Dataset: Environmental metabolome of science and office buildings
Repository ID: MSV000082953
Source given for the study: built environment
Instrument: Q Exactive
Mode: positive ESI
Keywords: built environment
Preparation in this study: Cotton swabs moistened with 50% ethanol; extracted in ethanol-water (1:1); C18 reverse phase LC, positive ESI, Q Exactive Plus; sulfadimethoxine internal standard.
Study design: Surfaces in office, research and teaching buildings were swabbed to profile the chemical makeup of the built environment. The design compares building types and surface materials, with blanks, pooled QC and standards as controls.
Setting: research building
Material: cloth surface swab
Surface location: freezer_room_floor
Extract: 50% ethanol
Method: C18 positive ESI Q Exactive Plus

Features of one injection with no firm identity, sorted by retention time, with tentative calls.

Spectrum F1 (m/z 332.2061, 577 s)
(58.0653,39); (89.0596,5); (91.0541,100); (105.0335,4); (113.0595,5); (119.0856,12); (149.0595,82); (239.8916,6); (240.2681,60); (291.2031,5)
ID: Best ion formula, uncertain: C16H30NO6+. The call may need more than this one scan. Confidence 0.74.
Peaks:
  58.0653 C3H8N+
  89.0596 C4H9O2+
  91.0541 C7H7+
  105.0335 C7H5O+
  113.0595 C6H9O2+
  119.0856 C9H11+
  149.0595 C9H9O2+

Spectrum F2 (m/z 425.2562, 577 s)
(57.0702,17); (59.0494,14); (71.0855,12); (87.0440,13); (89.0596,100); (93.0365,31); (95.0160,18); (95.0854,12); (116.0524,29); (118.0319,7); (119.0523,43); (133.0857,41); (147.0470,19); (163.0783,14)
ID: By mass alone: 133.0857 C6H13O3+, 95.0854 C7H11+, 89.0596 C4H9O2+, 87.0440 C4H7O2+, 71.0855 C5H11+, 59.0494 C3H7O+, 57.0702 C4H9+. Possible markers: 133.0857 (polyethylene glycol unit), 89.0596 (polyethylene glycol unit). Formula candidates: C20H41O7S+, score 0.29.

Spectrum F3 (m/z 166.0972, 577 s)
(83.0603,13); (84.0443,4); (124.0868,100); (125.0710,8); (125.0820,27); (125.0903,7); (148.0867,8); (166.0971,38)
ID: C8H12N3O+; most likely C8H11N3O as [M+H]+. No structure assigned. Confidence 0.90.
Peaks:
  83.0603 C4H7N2+ (loss of C4H5NO)
  84.0443 C4H6NO+ (loss of C4H6N2)
  124.0868 C6H10N3+ (loss of C2H2O)
  125.0710 C6H9N2O+ (loss of C2H3N)
  148.0867 C8H10N3+ (loss of H2O)
  166.0971 precursor
Chance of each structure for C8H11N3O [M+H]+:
  0.09 N-(2,5-dimethylpyrimidin-4-yl)acetamide, CC(=O)Nc1nc(C)ncc1C (in silico)
  0.04 CC(=O)Nc1cnc(C)nc1C (in silico)
  0.04 CC(=O)Nc1nc(C)cnc1C (in silico)
  0.83 none of these

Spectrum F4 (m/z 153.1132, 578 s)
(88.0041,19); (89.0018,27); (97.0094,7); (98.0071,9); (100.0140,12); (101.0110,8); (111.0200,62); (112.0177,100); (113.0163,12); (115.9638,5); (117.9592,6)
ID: Ion formula C7H13N4+; adduct and structure open. This scan alone may not settle the call. Much of the strong signal is not assigned to this ion.

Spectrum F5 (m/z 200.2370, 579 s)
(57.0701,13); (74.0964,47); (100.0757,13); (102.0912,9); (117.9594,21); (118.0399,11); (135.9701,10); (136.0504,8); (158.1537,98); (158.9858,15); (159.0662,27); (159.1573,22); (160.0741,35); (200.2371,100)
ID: Ion formula C13H30N+; adduct and structure open. Much of the strong signal is not assigned to this ion.

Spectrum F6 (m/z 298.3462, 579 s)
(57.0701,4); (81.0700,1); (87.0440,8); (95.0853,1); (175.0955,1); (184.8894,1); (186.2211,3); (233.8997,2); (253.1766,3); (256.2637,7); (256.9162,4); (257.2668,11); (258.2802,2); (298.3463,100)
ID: Best ion formula, uncertain: C20H44N+. The call may need more than this one scan.

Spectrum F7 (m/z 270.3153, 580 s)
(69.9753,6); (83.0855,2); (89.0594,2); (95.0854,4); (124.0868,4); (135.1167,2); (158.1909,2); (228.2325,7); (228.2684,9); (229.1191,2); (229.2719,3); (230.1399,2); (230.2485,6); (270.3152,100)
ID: Ion formula C18H40N+; adduct and structure open. This scan alone may not settle the call.

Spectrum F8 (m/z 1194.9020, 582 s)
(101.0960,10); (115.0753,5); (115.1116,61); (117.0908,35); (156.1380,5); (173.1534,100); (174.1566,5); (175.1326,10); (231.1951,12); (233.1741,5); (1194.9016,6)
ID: By mass alone: 173.1534 C10H21O2+, 156.1380 C9H18NO+, 117.0908 C6H13O2+, 115.1116 C7H15O+, 115.0753 C6H11O2+, 101.0960 C6H13O+.
